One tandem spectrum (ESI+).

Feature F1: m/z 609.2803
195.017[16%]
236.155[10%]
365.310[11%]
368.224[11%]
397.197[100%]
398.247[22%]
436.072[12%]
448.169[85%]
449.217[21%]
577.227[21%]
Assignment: [M+H]+ of C33H40N2O9; best candidate, uncertain: Reserpine, COC(=O)C1C2CC3c4[nH]c5cc(OC)ccc5c4CCN3CC2CC(OC(=O)c2cc(OC)c(OC)c(OC)c2)C1OC. This scan alone may not settle the call. (p = 0.51). tR 1899 s. CE 35.
Annotated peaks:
  368.224 = C23H30NO3+
  398.247 = C28H32NO+
  449.217 = C24H33O8+ (loss of C9H8N2O)
Structure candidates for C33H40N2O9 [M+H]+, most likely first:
  Reserpine, COC(=O)C1C2CC3c4[nH]c5cc(OC)ccc5c4CCN3CC2CC(OC(=O)c2cc(OC)c(OC)c(OC)c2)C1OC: 51%
  Methoserpidine, COC(=O)C1C2CC3c4[nH]c5ccc(OC)cc5c4CCN3CC2CC(OC(=O)c2cc(OC)c(OC)c(OC)c2)C1OC: 12%
  something else: 37%

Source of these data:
Source given for the study: Cucurbita maxima
Acquired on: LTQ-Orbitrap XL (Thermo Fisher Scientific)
Sample metadata: tissue: fruit; organism: Cucurbita maxima; treatment: boiled
Title: LC-MS analysis of boiled squash
Accession: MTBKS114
